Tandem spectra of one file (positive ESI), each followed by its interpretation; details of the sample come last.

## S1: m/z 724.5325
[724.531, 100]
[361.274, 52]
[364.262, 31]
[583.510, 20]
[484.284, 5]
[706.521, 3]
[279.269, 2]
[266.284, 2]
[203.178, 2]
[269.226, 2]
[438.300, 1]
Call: Tentatively the lipid PE O-36:5 (C41H74NO7P, [M+H]+). tR 6.7 min.
Peak assignments: 724.531: precursor; 583.510: C39H67O3+ (C2H8NO4P lost); 484.284: C25H43NO6P+; 361.274: C23H37O3+; 279.269: C19H35O+; 266.284: C18H36N+

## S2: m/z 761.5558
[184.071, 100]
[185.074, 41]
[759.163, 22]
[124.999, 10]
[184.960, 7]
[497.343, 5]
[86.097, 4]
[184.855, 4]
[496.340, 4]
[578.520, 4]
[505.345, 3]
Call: Tentative composition C41H79NO9P+. tR 6.7 min.

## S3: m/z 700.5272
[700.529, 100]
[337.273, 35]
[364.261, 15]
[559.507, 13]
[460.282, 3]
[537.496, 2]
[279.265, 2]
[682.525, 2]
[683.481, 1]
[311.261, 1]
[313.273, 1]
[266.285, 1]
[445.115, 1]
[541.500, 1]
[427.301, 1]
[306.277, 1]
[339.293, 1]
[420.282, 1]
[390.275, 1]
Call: Tentatively the lipid PE O-34:3 (C39H74NO7P, [M+H]+). tR 6.8 min.
Peak assignments: 700.529: precursor; 559.507: C37H67O3+ (C2H8NO4P lost); 460.282: C23H43NO6P+; 337.273: C21H37O3+

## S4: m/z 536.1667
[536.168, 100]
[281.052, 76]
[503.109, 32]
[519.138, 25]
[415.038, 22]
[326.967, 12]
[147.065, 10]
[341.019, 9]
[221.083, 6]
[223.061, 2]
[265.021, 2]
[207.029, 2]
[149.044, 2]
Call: Reads as siloxane background ion. tR 6.9 min.

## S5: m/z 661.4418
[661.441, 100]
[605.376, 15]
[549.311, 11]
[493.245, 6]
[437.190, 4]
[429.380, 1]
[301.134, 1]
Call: Mass differences fit C4H8 to 605.376. Formula candidates: C42H62O4P+, score 0.32. tR 7.2 min.

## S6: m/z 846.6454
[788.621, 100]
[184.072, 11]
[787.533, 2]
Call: Tentative composition C50H89NO7P+. A better scan would help confirm this. Some main peaks are unassigned, so the spectrum may be mixed. tR 7.2 min.

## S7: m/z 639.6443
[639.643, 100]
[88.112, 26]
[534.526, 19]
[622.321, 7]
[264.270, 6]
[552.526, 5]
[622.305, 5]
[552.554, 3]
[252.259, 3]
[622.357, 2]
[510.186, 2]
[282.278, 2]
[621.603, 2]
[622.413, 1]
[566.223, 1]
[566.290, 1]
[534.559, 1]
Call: Small ions: 88.112 C5H14N+. Formula candidates: C40H83N2O3+, score 0.08. tR 7.2 min.

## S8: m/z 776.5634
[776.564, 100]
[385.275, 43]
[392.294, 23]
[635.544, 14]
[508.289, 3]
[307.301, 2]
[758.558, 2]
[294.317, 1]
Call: Tentatively the lipid PE O-40:7 (C45H78NO7P, [M+H]+). tR 7.2 min.

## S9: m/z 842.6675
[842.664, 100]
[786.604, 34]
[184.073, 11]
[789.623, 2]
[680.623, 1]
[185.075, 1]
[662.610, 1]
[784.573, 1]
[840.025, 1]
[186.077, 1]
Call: Likely the lipid PC 40:2 (C48H92NO8P, [M+H]+). tR 7.3 min.
Peak assignments: 842.664: precursor; 786.604: C44H85NO8P+ (C4H8 lost); 184.073: C5H15NO4P+

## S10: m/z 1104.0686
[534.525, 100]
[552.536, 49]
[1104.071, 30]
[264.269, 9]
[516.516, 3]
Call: Tentative composition C70H139N2O6+. Some main peaks are unassigned, so the spectrum may be mixed. tR 7.3 min.

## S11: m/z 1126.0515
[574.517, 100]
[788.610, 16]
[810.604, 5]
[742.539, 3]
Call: Tentative composition C70H138N2NaO6+. This ion alone may not settle the call. Some main peaks are unassigned, so the spectrum may be mixed. tR 7.3 min.

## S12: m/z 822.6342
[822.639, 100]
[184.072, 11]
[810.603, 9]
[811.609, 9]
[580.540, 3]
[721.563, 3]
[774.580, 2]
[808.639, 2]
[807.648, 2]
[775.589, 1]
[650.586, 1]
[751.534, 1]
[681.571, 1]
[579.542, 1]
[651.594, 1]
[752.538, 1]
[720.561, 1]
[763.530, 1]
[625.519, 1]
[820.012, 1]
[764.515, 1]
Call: Tentative composition C48H89NO7P+. A better scan would help confirm this. tR 7.3 min.

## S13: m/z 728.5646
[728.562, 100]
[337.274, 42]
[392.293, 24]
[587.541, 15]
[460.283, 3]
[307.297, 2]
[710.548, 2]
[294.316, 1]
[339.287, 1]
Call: Tentatively the lipid PE O-36:3 (C41H78NO7P, [M+H]+). tR 7.4 min.
Peak assignments: 728.562: precursor; 710.548: C41H77NO6P+ (H2O lost); 587.541: C39H71O3+ (C2H8NO4P lost); 460.283: C23H43NO6P+; 337.274: C21H37O3+; 307.297: C21H39O+

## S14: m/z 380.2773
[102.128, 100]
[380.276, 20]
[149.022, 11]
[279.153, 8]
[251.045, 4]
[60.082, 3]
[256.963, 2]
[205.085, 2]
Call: Small ions: 102.128 C6H16N+. Formula candidates: C17H38N3O6+, score 0.38. tR 7.5 min.

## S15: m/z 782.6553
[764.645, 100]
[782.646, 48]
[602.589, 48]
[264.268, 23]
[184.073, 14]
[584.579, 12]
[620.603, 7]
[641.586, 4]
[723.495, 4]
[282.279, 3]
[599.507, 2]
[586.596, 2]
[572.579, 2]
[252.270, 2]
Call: Composition C46H88NO8+; not identified further. tR 7.5 min.

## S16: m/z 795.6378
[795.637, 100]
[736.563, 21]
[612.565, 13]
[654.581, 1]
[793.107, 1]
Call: Ion C44H89N2NaO6P+, likely [M+Na]+ of C44H89N2O6P; structure open. A better scan would help confirm this. tR 7.5 min.
Peak assignments: 795.637: precursor; 736.563: C41H80NNaO6P+ (C3H9N lost)

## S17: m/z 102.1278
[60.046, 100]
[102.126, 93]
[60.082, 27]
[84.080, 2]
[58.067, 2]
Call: Ion C6H16N+, likely [M+H]+ of C6H15N; structure open. tR 7.6 min.

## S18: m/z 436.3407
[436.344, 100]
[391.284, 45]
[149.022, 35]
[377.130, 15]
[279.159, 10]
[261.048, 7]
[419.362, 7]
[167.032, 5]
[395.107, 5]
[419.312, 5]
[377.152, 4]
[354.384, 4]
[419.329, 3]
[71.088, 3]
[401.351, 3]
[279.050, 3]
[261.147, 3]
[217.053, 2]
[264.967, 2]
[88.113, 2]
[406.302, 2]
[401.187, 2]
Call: Tentative composition C26H46NO4+. A better scan would help confirm this. tR 7.6 min.
Structure candidates for C26H42O4 [M+NH4]+, most likely first: Diisononyl phthalate, CC(C)CCCCCCOC(=O)c1ccccc1C(=O)OCCCCCCC(C)C (0.10); Dinonyl phthalate, CCCCCCCCCOC(=O)c1ccccc1C(=O)OCCCCCCCCC (0.03); Octyl decyl phthalate, CCCCCCCCCCOC(=O)c1ccccc1C(=O)OCCCCCCCC (0.03); not listed (0.84)
Peak assignments: 436.344: precursor; 419.312: C26H43O4+ (NH3 lost); 391.284: C24H39O4+ (C2H7N lost); 279.159: C16H23O4+ (C10H23N lost); 167.032: C8H7O4+; 149.022: C8H5O3+

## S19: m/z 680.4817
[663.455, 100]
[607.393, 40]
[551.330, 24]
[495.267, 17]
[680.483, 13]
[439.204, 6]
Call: [M+NH4]+ of C42H63O4P; best candidate, uncertain: Tris(2,4-di-tert-butylphenyl)phosphate, CC(C)(C)c1ccc(OP(=O)(Oc2ccc(C(C)(C)C)cc2C(C)(C)C)Oc2ccc(C(C)(C)C)cc2C(C)(C)C)c(C(C)(C)C)c1. Class: Organic phosphoric acids and derivatives. tR 7.6 min.
Structure candidates for C42H63O4P [M+NH4]+, most likely first: Tris(2,4-di-tert-butylphenyl)phosphate, CC(C)(C)c1ccc(OP(=O)(Oc2ccc(C(C)(C)C)cc2C(C)(C)C)Oc2ccc(C(C)(C)C)cc2C(C)(C)C)c(C(C)(C)C)c1 (0.61); tris(3,5-ditert-butylphenyl) phosphate, CC(C)(C)c1cc(OP(=O)(Oc2cc(C(C)(C)C)cc(C(C)(C)C)c2)Oc2cc(C(C)(C)C)cc(C(C)(C)C)c2)cc(C(C)(C)C)c1 (0.04); not listed (0.35)
Peak assignments: 680.483: precursor; 663.455: C42H64O4P+ (NH3 lost); 607.393: C38H56O4P+ (C4H11N lost); 551.330: C34H48O4P+ (C8H19N lost); 495.267: C30H40O4P+ (C12H27N lost); 439.204: C26H32O4P+

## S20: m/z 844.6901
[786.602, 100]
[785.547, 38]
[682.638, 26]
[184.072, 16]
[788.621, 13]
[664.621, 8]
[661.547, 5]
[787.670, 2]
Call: Composition C48H94NO10+; not identified further. Class: Sphingolipids. A better scan would help confirm this. tR 7.7 min.
Peak assignments: 788.621: C44H86NO10+ (C4H8 lost); 786.602: C44H84NO10+ (C4H10 lost); 682.638: C42H84NO5+ (C6H10O5 lost); 664.621: C42H82NO4+ (C6H12O6 lost)

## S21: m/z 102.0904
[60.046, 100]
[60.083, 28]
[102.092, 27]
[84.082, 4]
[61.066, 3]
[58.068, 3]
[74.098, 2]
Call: Tentative composition C5H12NO+. tR 7.7 min.

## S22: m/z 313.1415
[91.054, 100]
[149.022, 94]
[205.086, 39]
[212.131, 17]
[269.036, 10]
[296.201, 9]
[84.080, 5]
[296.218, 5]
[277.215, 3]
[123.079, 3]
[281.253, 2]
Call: [M+H]+ of C19H20O4; probably Benzyl butyl phthalate, CCCCOC(=O)c1ccccc1C(=O)OCc1ccccc1 or a near isomer. Class: Benzene and substituted derivatives. tR 7.7 min.
Structure candidates for C19H20O4 [M+H]+, most likely first: Benzyl butyl phthalate, CCCCOC(=O)c1ccccc1C(=O)OCc1ccccc1 (0.71); not listed (0.29)
Peak assignments: 205.086: C12H13O3+ (C7H8O lost); 149.022: C8H5O3+ (C11H16O lost); 91.054: C7H7+

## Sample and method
Sample origin: Mus musculus
Material: plasma
Strain: C57BL/6
Treatment: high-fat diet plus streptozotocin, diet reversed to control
Time: 24 weeks of age
Study: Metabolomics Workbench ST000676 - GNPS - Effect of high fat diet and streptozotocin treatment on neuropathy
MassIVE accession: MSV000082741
